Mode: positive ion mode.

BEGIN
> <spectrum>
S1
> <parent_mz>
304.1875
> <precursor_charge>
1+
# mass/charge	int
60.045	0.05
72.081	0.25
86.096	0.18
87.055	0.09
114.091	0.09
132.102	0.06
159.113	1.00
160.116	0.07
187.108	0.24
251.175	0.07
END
[M+H]+ of C13H25N3O5; a weak lead is Ser-Val-Val, CC(C)C(NC(=O)C(NC(=O)C(N)CO)C(C)C)C(=O)O or something close to it. (p = 0.63). RT 0.8 min.
Chance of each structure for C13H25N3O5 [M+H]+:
- Ser-Val-Val, CC(C)C(NC(=O)C(NC(=O)C(N)CO)C(C)C)C(=O)O, p=0.63
- something else, p=0.37

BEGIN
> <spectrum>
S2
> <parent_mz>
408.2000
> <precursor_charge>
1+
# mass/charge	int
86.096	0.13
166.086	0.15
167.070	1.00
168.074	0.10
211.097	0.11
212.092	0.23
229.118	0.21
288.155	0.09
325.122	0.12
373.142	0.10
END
By mass alone: 86.096 C5H12N+. Formula: undetermined. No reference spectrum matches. RT 0.8 min.

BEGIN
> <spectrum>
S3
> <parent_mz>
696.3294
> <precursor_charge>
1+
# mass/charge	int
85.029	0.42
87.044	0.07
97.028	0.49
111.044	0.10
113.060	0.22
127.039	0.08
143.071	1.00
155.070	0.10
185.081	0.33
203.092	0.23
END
Fragment formulas: 185.081 C9H13O4+, 143.071 C7H11O3+, 97.028 C5H5O2+, 85.029 C4H5O2+. C27H54NO19+; most likely C27H50O19 as [M+NH4]+. No structure assigned. (p = 0.81). RT 0.8 min.

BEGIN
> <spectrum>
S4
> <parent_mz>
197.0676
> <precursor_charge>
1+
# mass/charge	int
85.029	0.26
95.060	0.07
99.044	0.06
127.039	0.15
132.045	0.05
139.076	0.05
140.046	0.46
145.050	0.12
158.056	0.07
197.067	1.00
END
By mass alone: 145.050 C6H9O4+, 140.046 C5H6N3O2+, 127.039 C6H7O3+. Formula: undetermined. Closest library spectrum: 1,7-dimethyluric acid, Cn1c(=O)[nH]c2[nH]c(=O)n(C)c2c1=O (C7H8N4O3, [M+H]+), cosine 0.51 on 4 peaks; too weak to name it. RT 0.8 min.

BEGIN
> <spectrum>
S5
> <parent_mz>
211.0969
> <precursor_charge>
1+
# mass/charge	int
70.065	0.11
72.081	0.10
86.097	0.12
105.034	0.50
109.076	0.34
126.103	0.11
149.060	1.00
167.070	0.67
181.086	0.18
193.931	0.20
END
Losses from the precursor: CH2O to 181.086. By mass alone: 109.076 C6H9N2+, 72.081 C4H10N+, 70.065 C4H8N+. Formula: undetermined. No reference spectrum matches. RT 0.8 min.

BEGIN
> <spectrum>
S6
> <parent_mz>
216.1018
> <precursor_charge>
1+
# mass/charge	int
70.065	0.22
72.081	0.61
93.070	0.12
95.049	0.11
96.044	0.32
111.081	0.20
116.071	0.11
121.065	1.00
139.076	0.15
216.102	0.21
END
Best ion formula, uncertain: C13H14NO2+. (p = 0.70). RT 0.8 min.

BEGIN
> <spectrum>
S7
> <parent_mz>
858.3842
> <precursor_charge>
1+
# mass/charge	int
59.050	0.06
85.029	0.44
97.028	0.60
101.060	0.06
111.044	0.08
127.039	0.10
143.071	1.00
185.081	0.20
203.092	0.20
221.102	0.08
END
Fragments: 143.071 C7H11O3+, 97.028 C5H5O2+. Best ion formula, uncertain: C33H64NO24+. (p = 0.58). RT 0.9 min.

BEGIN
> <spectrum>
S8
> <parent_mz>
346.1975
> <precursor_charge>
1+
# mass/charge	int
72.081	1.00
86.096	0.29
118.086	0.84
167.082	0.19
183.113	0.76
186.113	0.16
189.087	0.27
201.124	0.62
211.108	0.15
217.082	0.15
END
Peaks explained: 201.124 C9H17N2O3+, 189.087 C7H13N2O4+, 183.113 C9H15N2O2+, 118.086 C5H12NO2+, 86.096 C5H12N+, 72.081 C4H10N+. [M+H]+ of C15H27N3O6; a weak lead is Glu-Val-Val, CC(C)C(NC(=O)C(NC(=O)C(N)CCC(=O)O)C(C)C)C(=O)O or something close to it. Likely class: Polypeptides. (p = 0.60). RT 0.9 min.
Chance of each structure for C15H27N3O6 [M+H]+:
- Glu-Val-Val, CC(C)C(NC(=O)C(NC(=O)C(N)CCC(=O)O)C(C)C)C(=O)O, p=0.60
- something else, p=0.40

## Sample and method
Organism: Homo sapiens
MS platform: Q Exactive
Study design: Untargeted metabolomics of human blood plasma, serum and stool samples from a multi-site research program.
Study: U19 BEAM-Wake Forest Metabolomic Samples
